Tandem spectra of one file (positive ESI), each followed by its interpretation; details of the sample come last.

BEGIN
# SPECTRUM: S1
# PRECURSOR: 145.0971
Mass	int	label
57.0702	23	C4H9+
61.0398	50
85.0648	16	C5H9O+
86.0964	25	C5H12N+
97.0077	10
99.0439	7	C5H7O2+
102.0914	27	C5H12NO+
118.0650	4
121.9660	10
122.0192	100
END
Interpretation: C6H13N2O2+; most likely C6H12N2O2 as [M+H]+. No structure assigned. Estimated probability 0.85. It comes off at 1.5 min.

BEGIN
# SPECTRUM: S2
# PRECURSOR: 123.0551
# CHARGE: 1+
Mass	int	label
67.0543	2	C5H7+
79.0541	1
80.0494	15	C5H6N+
81.0698	6
88.0231	2
95.0492	4
95.0856	3
96.0445	6	C5H6NO+
106.0290	1	C6H4NO+
123.0552	100	C6H7N2O+ (precursor)
END
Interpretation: Likely Nicotinamide, NC(=O)c1cccnc1 (C6H6N2O, [M+H]+). Class: Pyridines and derivatives. Estimated probability 0.81. It comes off at 1.7 min.
Possible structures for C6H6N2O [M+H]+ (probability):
- Nicotinamide, NC(=O)c1cccnc1 81%
- other 19%

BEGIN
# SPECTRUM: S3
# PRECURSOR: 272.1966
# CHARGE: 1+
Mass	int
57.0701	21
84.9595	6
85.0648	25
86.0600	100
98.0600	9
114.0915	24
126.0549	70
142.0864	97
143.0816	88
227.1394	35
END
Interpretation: Precursor loses C2H7N to 227.1394. By mass alone: 143.0816 C6H11N2O2+, 142.0864 C7H12NO2+, 114.0915 C6H12NO+, 86.0600 C4H8NO+, 85.0648 C5H9O+, 57.0701 C4H9+. Formula candidates: C13H26N3O3+, score 0.36. It comes off at 2.0 min.

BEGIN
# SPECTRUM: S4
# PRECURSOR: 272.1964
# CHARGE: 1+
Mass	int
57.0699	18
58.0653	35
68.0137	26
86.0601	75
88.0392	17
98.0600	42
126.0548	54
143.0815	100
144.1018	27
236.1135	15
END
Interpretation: By mass alone: 143.0815 C6H11N2O2+, 98.0600 C5H8NO+, 88.0392 C3H6NO2+, 86.0601 C4H8NO+, 68.0137 C3H2NO+, 58.0653 C3H8N+, 57.0699 C4H9+. Formula candidates: C13H26N3O3+, score 0.46. It comes off at 2.6 min.

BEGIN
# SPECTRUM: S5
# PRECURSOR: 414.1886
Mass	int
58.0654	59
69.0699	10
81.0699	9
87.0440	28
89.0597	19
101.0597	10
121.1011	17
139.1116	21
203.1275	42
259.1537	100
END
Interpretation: Formula candidates: C16H33NO9P+, score 0.75; C21H29NNaO6+, score 0.15. If C16H33NO9P+: fragments: 259.1537 C13H23O5+, 203.1275 C10H19O4+, 139.1116 C9H15O+, 121.1011 C9H13+, 101.0597 C5H9O2+, 89.0597 C4H9O2+, 87.0440 C4H7O2+, 81.0699 C6H9+, 69.0699 C5H9+, 58.0654 C3H8N+. It comes off at 2.7 min.

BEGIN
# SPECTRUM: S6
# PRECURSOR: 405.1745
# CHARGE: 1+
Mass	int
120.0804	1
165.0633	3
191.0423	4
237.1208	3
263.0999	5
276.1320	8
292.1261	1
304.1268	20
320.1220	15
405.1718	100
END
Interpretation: Precursor loses C5H7NO3 to 276.1320. By mass alone: 120.0804 C8H10N+. It comes off at 2.7 min.

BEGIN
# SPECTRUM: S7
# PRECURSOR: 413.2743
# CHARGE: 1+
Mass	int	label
59.0494	41	C3H7O+
86.0600	6
86.0964	10
87.0441	13	C4H7O2+
89.0597	100	C4H9O2+
101.0599	6	C5H9O2+
103.0754	21	C5H11O2+
133.0858	42	C6H13O3+
147.1016	12	C7H15O3+
177.1118	6	C8H17O4+
END
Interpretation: C19H41O9+; most likely C19H40O9 as [M+H]+. No structure assigned. Class: Organooxygen compounds. Estimated probability 0.90. It comes off at 2.8 min.

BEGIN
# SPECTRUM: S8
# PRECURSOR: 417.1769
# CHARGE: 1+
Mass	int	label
86.0600	6	C4H8NO+
120.0806	100	C8H10N+
126.0548	47	C6H8NO2+
131.0489	5	C9H7O+
143.0815	25	C6H11N2O2+
146.0600	10	C9H8NO+
221.0923	5	C11H13N2O3+
249.1232	11	C13H17N2O3+
275.1029	6	C14H15N2O4+
288.1339	6	C15H18N3O3+
END
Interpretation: Best ion formula, uncertain: C20H25N4O6+. Estimated probability 0.81. It comes off at 2.8 min.

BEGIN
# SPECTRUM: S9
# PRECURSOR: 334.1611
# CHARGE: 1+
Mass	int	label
84.0443	21	C4H6NO+
86.0963	100	C5H12N+
102.0550	17	C4H8NO2+
120.0654	19	C4H10NO3+
125.0344	7	C5H5N2O2+
145.0608	19	C5H9N2O3+
146.1175	65	C7H16NO2+
153.0294	17	C6H5N2O3+
171.0398	11	C6H7N2O4+
274.1393	16	C11H20N3O5+
END
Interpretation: C13H24N3O7+; most likely C13H23N3O7 as [M+H]+. No structure assigned. Estimated probability 0.84. It comes off at 2.9 min.

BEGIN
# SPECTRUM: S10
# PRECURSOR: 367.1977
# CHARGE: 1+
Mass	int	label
59.0493	6	C3H7O+
86.0599	18	C4H8NO+
86.0963	100	C5H12N+
87.0440	16	C4H7O2+
126.0547	54	C6H8NO2+
143.0815	34	C6H11N2O2+
169.0607	7	C7H9N2O3+
199.1438	9	C10H19N2O2+
254.1495	18	C12H20N3O3+
282.1446	8	C13H20N3O4+
END
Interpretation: Best ion formula, uncertain: C17H27N4O5+. Estimated probability 0.82. It comes off at 2.9 min.

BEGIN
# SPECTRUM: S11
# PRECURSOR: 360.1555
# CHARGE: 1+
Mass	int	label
70.0651	17	C4H8N+
86.0600	49	C4H8NO+
102.0550	6	C4H8NO2+
120.0807	30	C8H10N+
130.0499	6	C5H8NO3+
137.0707	5	C7H9N2O+
150.0775	6
215.1181	20	C13H15N2O+
231.1128	100	C13H15N2O2+
247.1077	10	C13H15N2O3+
END
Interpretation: C18H22N3O5+; most likely C18H21N3O5 as [M+H]+. No structure assigned. Class: Carboxylic acids and derivatives. Estimated probability 0.83. It comes off at 2.9 min.

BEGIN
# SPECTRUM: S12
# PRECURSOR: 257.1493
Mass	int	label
69.0699	7	C5H9+
86.0600	22	C4H8NO+
88.0393	81	C3H6NO2+
93.0368	4
102.0551	4	C4H8NO2+
119.0854	4	C9H11+
144.1019	100	C7H14NO2+
179.1067	5	C11H15O2+
207.1019	4
234.0959	5
END
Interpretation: Best ion formula, uncertain: C12H21N2O4+. Estimated probability 0.51. It comes off at 2.9 min.

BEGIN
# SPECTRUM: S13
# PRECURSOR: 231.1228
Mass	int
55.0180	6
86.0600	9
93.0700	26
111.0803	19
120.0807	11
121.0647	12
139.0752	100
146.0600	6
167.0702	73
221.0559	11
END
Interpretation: Formula candidates: C11H19O5+, score 0.67. The first would be C11H18O5 as [M+H]+. If C11H19O5+: assigned ions: 167.0702 C9H11O3+, 139.0752 C8H11O2+, 121.0647 C8H9O+, 111.0803 C7H11O+, 93.0700 C7H9+, 55.0180 C3H3O+. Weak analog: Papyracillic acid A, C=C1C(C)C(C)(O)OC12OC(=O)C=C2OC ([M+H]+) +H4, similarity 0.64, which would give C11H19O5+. It comes off at 3.0 min.

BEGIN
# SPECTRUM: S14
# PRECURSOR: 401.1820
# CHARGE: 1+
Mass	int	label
86.0600	14	C4H8NO+
86.0964	8	C5H12N+
89.0596	7
120.0807	100	C8H10N+
126.0549	42	C6H8NO2+
143.0815	28	C6H11N2O2+
233.1293	9	C13H17N2O2+
288.1336	7	C15H18N3O3+
365.2129	8
383.2236	10
END
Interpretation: Best ion formula, uncertain: C20H25N4O5+. This ion alone may not settle the call. Estimated probability 0.79. It comes off at 3.0 min.

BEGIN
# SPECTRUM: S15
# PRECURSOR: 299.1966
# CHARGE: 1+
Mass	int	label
57.0701	6	C4H9+
81.0698	5	C6H9+
85.0647	5	C5H9O+
86.0964	100	C5H12N+
95.0857	3
102.0550	12	C4H8NO2+
170.1539	25	C10H20NO+
198.1486	12	C11H20NO2+
242.0671	3
269.1283	3
END
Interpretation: C15H27N2O4+; most likely C15H26N2O4 as [M+H]+. No structure assigned. Estimated probability 0.82. It comes off at 3.0 min.

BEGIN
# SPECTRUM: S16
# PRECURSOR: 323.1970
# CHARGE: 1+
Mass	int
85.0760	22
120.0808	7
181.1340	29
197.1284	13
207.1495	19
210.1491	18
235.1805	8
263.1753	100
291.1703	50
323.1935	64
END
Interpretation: Precursor loses CH4O to 291.1703, C2H4O2 to 263.1753. Formula candidates: C17H27N2O4+, score 0.77. If C17H27N2O4+: peaks explained: 291.1703 C16H23N2O3+, 263.1753 C15H23N2O2+, 235.1805 C14H23N2O+, 210.1491 C12H20NO2+, 207.1495 C12H19N2O+, 197.1284 C10H17N2O2+, 181.1340 C10H17N2O+, 120.0808 C8H10N+, 85.0760 C4H9N2+. It comes off at 3.0 min.

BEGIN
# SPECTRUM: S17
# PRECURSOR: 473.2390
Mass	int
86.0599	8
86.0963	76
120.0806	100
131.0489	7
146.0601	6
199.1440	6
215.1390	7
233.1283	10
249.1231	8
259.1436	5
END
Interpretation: By mass alone: 120.0806 C8H10N+, 86.0963 C5H12N+, 86.0599 C4H8NO+. Often a marker: 120.0806 (phenylalanine immonium), 86.0963 (leucine or isoleucine immonium); isomers are possible. Formula candidates: C24H33N4O6+, score 0.09. It comes off at 3.1 min.

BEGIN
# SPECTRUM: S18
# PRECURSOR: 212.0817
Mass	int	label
69.0698	3
70.0651	4
86.0964	9
134.1043	4
152.1157	5
167.0603	15	C11H7N2+
171.1128	6
180.1112	4
185.0708	100	C11H9N2O+
212.0818	53	C12H10N3O+ (precursor)
END
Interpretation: Best ion formula, uncertain: C12H10N3O+. This spectrum alone may not be enough to confirm it. Estimated probability 0.82. It comes off at 3.1 min.
Possible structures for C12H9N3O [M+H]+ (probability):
- 9H-Pyrido[3,4-b]indole-1-carboxamide, NC(=O)c1nccc2c1[nH]c1ccccc12 18%
- 9H-pyrido[3,4-b]indole-3-carboxamide, NC(=O)c1cc2c(cn1)[nH]c1ccccc12 9%
- other 73%

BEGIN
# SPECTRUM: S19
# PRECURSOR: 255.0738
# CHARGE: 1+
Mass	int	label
81.0698	15	C6H9+
93.0698	10	C7H9+
95.0855	13
107.0855	9	C8H11+
111.0439	9	C6H7O2+
159.1171	9
177.1272	16
205.1224	8
223.1329	10
255.0737	100	C12H12N2NaO3+ (precursor)
END
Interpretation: Ion formula C12H12N2NaO3+; adduct and structure open. This ion alone may not settle the call. Estimated probability 0.94. It comes off at 3.1 min.

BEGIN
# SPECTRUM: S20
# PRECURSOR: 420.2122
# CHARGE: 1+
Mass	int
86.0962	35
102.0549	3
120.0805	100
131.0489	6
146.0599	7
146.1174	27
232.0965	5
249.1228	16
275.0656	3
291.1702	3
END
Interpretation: By mass alone: 120.0805 C8H10N+, 86.0962 C5H12N+. Often a marker: 120.0805 (phenylalanine immonium), 86.0962 (leucine or isoleucine immonium); isomers are possible. Formula candidates: C21H30N3O6+, score 0.20. It comes off at 3.1 min.

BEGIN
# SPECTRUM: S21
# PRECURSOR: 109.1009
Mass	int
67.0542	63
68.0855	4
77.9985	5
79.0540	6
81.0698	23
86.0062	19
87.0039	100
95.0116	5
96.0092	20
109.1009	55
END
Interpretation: Ion formula C8H13+; adduct and structure open. It comes off at 3.1 min.

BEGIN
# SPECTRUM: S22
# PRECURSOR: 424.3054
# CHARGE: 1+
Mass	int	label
86.0963	12
235.1480	13
245.1534	18
253.1583	14
271.1684	24
317.2265	19
335.2367	51	C24H31O+
353.2471	100	C24H33O2+
371.2570	42	C24H35O3+
389.2686	15	C24H37O4+
END
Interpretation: [M+NH4]+ of C24H38O5; best candidate, uncertain: 7-Ketodeoxycholic acid, CC(CCC(=O)O)C1CCC2C3C(=O)CC4CC(O)CCC4(C)C3CC(O)C12C. Estimated probability 0.66. It comes off at 3.2 min.
Possible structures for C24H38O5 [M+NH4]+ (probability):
- 7-Ketodeoxycholic acid, CC(CCC(=O)O)C1CCC2C3C(=O)CC4CC(O)CCC4(C)C3CC(O)C12C 66%
- other 34%

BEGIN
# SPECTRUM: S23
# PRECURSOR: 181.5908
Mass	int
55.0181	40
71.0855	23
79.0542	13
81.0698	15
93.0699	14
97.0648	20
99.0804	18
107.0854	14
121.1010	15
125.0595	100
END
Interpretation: Not annotated. It comes off at 3.2 min.

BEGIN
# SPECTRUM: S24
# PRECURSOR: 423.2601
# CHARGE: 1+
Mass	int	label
70.0651	4
86.0600	11	C4H8NO+
86.0964	100	C5H12N+
97.0649	5	C6H9O+
181.1334	4
182.1174	7	C10H16NO2+
199.1438	18	C10H19N2O2+
225.1237	3
310.2123	5	C16H28N3O3+
338.2073	4
END
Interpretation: Best ion formula, uncertain: C21H35N4O5+. Estimated probability 0.70. It comes off at 3.3 min.

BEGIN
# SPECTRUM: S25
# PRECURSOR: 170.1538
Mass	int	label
55.0182	14	C3H3O+
55.0545	6	C4H7+
57.0338	5	C3H5O+
69.0700	18	C5H9+
72.0444	54	C3H6NO+
83.0855	7	C6H11+
97.0077	4
128.9507	4
148.0187	5
170.1539	100	C10H20NO+ (precursor)
END
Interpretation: Tentatively the lipid FA 10:1 amide (C10H19NO, [M+H]+). Estimated probability 0.67. It comes off at 3.6 min.

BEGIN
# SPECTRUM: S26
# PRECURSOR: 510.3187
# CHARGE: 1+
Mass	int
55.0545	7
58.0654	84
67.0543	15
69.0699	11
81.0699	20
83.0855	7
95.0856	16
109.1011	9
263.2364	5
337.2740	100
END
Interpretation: Formula candidates: C24H49NO8P+, score 0.81; C26H44N3O7+, score 0.13. The first would be C24H48NO8P as [M+H]+. If C24H49NO8P+: fragments: 337.2740 C21H37O3+, 263.2364 C18H31O+, 109.1011 C8H13+, 95.0856 C7H11+, 83.0855 C6H11+, 81.0699 C6H9+, 69.0699 C5H9+, 67.0543 C5H7+, 58.0654 C3H8N+, 55.0545 C4H7+. It comes off at 3.6 min.

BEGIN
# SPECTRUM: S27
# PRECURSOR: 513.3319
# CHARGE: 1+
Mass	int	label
86.0600	67	C4H8NO+
126.0549	100	C6H8NO2+
143.0816	80	C6H11N2O2+
147.1170	18	C11H15+
325.2531	33	C23H33O+
335.2373	12	C24H31O+
353.2477	33	C24H33O2+
371.2582	41	C24H35O3+
428.2796	53	C26H38NO4+
513.3353	13	C30H45N2O5+ (precursor)
END
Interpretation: Best ion formula, uncertain: C30H45N2O5+. Estimated probability 0.84. It comes off at 3.7 min.

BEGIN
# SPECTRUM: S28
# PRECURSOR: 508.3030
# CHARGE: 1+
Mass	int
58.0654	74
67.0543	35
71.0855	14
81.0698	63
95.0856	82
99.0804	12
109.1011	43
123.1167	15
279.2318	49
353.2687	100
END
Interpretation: By mass alone: 123.1167 C9H15+, 109.1011 C8H13+, 99.0804 C6H11O+, 95.0856 C7H11+, 81.0698 C6H9+, 71.0855 C5H11+, 67.0543 C5H7+, 58.0654 C3H8N+. Formula candidates: C24H47NO8P+, score 0.39. It comes off at 3.7 min.

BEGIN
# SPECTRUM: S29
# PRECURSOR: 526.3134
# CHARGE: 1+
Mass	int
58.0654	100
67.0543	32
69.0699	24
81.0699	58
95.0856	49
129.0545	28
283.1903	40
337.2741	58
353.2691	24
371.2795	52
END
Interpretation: By mass alone: 95.0856 C7H11+, 81.0699 C6H9+, 69.0699 C5H9+, 67.0543 C5H7+, 58.0654 C3H8N+. Formula candidates: C24H49NO9P+, score 0.39; C26H44N3O8+, score 0.14. It comes off at 3.7 min.

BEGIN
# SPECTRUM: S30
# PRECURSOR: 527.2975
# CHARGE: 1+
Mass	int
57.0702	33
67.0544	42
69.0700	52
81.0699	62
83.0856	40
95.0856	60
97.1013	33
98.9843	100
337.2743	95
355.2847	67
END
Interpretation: Formula candidates: C24H48O10P+, score 0.75; C29H44NaO7+, score 0.21. The first would be C24H47O10P as [M+H]+. If C24H48O10P+: fragments: 355.2847 C21H39O4+, 337.2743 C21H37O3+, 98.9843 H4O4P+, 97.1013 C7H13+, 95.0856 C7H11+, 83.0856 C6H11+, 81.0699 C6H9+, 69.0700 C5H9+, 67.0544 C5H7+, 57.0702 C4H9+. It comes off at 4.1 min.

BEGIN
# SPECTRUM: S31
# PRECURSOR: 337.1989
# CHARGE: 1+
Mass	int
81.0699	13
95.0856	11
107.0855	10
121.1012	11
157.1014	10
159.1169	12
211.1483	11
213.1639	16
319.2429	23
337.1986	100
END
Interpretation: By mass alone: 159.1169 C12H15+, 157.1014 C12H13+, 121.1012 C9H13+, 107.0855 C8H11+, 95.0856 C7H11+, 81.0699 C6H9+. It comes off at 4.3 min.

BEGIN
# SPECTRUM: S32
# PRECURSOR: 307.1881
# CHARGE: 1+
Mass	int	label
81.0699	4	C6H9+
93.0698	3	C7H9+
95.0492	13	C6H7O+
95.0855	4	C7H11+
107.0857	2	C8H11+
109.0649	3	C7H9O+
109.1009	3	C8H13+
275.1627	3	C15H24NaO3+
289.2171	3
307.1892	100	C16H28NaO4+ (precursor)
END
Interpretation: C16H28NaO4+; most likely C16H28O4 as [M+Na]+. No structure assigned. This ion alone may not settle the call. Estimated probability 0.84. It comes off at 4.4 min.

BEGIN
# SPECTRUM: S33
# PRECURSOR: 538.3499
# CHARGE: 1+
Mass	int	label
60.0810	3
86.0601	7	C4H8NO+
86.0965	18	C5H12N+
104.1071	2
124.9998	11	C2H6O4P+
184.0734	100	C5H15NO4P+
END
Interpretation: C26H53NO8P+; most likely C26H52NO8P as [M+H]+. No structure assigned. Class: Glycerophospholipids. Estimated probability 0.75. It comes off at 4.5 min.

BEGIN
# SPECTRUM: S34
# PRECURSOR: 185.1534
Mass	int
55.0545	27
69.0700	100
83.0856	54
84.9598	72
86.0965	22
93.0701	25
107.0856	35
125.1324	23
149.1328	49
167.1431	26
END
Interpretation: Precursor loses H2O to 167.1431, 2 H2O to 149.1328, C2H4O2 to 125.1324. By mass alone: 125.1324 C9H17+, 83.0856 C6H11+, 69.0700 C5H9+, 55.0545 C4H7+. It comes off at 4.5 min.

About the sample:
Species: Labrenzia alba
Acquired on: Q Exactive Plus
Preparation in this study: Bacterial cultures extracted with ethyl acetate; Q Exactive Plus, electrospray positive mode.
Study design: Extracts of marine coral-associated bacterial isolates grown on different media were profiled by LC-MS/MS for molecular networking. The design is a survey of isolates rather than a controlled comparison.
Method: Q Exactive Plus, positive ESI
Material: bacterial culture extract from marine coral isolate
Extract: ethyl acetate
Data set: 18 Bacterial Strains 03092020
